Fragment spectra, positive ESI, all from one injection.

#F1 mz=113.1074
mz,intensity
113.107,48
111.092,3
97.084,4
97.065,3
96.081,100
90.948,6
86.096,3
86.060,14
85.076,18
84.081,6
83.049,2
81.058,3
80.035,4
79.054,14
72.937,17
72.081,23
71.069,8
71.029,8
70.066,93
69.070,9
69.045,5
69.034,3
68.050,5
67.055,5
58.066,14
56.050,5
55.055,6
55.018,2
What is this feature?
Losses from the precursor: NH3 to 96.081, C2H4 to 85.076. Likely formula C6H12N2 ([M+H]+, ion C6H13N2+). (p = 0.88). It comes off at 195 s.

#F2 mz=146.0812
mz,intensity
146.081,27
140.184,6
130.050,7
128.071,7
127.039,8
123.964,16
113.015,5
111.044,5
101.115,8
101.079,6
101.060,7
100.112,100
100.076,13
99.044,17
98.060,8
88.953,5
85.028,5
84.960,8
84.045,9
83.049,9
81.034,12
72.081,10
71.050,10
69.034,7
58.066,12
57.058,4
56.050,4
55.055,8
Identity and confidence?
Losses from the precursor: CH2O2 to 100.076, C2H2O3 to 72.081, C2H5NO2 to 71.050. Composition C6H12NO3+; not identified further. It comes off at 196 s.

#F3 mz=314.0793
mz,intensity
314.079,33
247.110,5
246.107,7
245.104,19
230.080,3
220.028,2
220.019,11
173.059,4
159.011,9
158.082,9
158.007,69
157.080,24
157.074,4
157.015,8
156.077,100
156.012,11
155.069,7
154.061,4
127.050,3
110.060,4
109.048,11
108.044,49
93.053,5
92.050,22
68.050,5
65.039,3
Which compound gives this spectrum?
By mass alone: 156.077 C6H10N3O2+, 108.044 C6H6NO+, 92.050 C6H6N+. It comes off at 191 s.

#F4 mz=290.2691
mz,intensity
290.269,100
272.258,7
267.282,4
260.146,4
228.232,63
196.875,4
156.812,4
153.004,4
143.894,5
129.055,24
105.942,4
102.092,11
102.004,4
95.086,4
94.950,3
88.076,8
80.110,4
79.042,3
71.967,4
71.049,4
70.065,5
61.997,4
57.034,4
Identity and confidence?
Losses from the precursor: H2O to 272.258. Tentatively 2-[decyl-[2-(2-hydroxyethoxy)ethyl]amino]ethanol, CCCCCCCCCCN(CCO)CCOCCO or a related isomer (C16H35NO3, [M+H]+). (p = 0.60). It comes off at 215 s.
Candidates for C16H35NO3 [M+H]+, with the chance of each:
- 2-[decyl-[2-(2-hydroxyethoxy)ethyl]amino]ethanol, CCCCCCCCCCN(CCO)CCOCCO, p=60%
- none of these, p=40%

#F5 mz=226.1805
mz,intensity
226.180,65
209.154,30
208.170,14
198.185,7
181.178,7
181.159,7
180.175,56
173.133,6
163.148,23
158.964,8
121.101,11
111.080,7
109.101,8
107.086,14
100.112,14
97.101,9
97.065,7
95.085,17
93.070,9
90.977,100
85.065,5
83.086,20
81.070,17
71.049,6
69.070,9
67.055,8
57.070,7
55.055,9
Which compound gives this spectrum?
Losses from the precursor: NH3 to 209.154, H2O to 208.170, CH2O2 to 180.175. Peaks explained: 209.154 C13H21O2+, 180.175 C12H22N+. Ion formula probably C13H24NO2+. (p = 0.88). It comes off at 218 s.

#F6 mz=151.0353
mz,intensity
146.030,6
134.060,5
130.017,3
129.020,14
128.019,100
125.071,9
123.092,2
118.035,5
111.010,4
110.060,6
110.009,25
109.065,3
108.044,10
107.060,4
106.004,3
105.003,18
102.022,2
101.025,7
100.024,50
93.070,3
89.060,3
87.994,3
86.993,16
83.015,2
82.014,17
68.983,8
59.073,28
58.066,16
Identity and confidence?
Probably not a sample metabolite as such: magnesium adduct ion, MgC5H7N2O2+. A better scan would help confirm this. (p = 0.77). It comes off at 190 s.

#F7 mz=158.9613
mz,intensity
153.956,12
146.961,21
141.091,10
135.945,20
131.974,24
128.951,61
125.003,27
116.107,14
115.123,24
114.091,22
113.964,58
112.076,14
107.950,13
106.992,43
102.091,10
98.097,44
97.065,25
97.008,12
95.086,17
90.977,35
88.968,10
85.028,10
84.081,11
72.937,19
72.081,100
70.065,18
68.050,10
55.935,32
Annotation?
Reads as inorganic or metal-containing ion. (p = 0.80). It comes off at 195 s.

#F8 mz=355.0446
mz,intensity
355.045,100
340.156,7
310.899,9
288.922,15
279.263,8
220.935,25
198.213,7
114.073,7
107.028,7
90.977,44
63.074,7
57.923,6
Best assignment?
Ion formula probably C13H16N4O2PS2+. A better scan would help confirm this. It comes off at 195 s.

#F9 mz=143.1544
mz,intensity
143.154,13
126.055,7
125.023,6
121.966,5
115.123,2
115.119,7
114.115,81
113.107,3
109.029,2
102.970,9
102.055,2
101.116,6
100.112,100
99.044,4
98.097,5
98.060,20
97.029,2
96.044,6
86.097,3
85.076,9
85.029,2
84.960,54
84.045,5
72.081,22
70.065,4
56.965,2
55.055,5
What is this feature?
Assigned ions: 100.112 C6H14N+, 85.076 C4H9N2+, 72.081 C4H10N+. Likely formula C8H18N2 ([M+H]+, ion C8H19N2+). (p = 0.73). It comes off at 210 s.

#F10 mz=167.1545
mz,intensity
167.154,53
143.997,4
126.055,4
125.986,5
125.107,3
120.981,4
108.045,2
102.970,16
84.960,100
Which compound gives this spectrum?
Ion formula probably C10H19N2+. This ion alone may not settle the call. Much of the strong signal is not assigned to this ion. It comes off at 208 s.

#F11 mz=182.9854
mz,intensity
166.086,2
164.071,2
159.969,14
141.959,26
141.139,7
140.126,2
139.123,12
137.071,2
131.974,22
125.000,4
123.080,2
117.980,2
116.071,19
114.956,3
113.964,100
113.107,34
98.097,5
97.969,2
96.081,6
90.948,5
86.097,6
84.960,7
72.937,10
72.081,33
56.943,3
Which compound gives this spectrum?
Reads as inorganic or metal-containing ion. (p = 0.80). It comes off at 219 s.

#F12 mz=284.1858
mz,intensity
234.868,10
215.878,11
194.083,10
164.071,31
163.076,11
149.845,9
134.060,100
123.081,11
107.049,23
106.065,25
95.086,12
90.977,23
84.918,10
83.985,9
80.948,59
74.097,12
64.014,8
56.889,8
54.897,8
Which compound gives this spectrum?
Ion formula probably C15H26NO4+. (p = 0.73). It comes off at 219 s.

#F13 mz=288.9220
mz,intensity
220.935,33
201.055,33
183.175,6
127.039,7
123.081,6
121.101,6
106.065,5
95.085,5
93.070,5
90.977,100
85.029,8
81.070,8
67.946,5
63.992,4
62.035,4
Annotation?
Reads as inorganic or metal-containing ion. A better scan would help confirm this. (p = 0.78). It comes off at 202 s.

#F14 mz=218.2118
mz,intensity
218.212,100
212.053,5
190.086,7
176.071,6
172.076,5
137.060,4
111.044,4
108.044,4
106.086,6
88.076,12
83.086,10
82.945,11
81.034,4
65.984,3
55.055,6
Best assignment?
Composition C12H28NO2+; not identified further. It comes off at 188 s.

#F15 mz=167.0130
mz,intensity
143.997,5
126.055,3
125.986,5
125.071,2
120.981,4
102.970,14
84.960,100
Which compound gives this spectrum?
Reads as inorganic or metal-containing ion. (p = 0.80). It comes off at 208 s.

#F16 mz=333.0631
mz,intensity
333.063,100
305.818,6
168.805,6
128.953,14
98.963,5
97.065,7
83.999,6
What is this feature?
Composition C12H14N4NaO4S+; not identified further. This ion alone may not settle the call. It comes off at 199 s.

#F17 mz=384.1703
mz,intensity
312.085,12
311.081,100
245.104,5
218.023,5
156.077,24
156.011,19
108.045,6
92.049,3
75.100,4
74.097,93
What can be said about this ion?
By mass alone: 156.077 C6H10N3O2+, 108.045 C6H6NO+, 74.097 C4H12N+. Tentative formulas, best first: C16H26N5O4S+ (score 0.24, explains 84%); C24H22N3O2+ (score 0.10, explains 63%). It comes off at 190 s.

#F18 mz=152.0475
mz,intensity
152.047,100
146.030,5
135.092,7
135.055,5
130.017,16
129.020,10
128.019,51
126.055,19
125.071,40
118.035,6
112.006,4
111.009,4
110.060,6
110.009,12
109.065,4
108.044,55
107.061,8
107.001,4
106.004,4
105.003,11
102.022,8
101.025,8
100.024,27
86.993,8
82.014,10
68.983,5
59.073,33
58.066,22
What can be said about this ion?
By mass alone: 108.044 C6H6NO+, 58.066 C3H8N+. It comes off at 210 s.

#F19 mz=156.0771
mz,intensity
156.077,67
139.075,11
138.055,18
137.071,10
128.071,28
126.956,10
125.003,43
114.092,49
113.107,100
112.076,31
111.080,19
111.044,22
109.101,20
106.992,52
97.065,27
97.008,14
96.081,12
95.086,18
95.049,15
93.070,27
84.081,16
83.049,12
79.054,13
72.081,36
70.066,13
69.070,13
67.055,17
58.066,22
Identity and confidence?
Ion formula probably C6H10N3O2+. The call may need more than this one scan. It comes off at 194 s.

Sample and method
Sample origin: Homo sapiens
Mass spectrometer: Q Exactive
Sample metadata: material: human milk
Keywords: Human milk, Breastmilk
Accession: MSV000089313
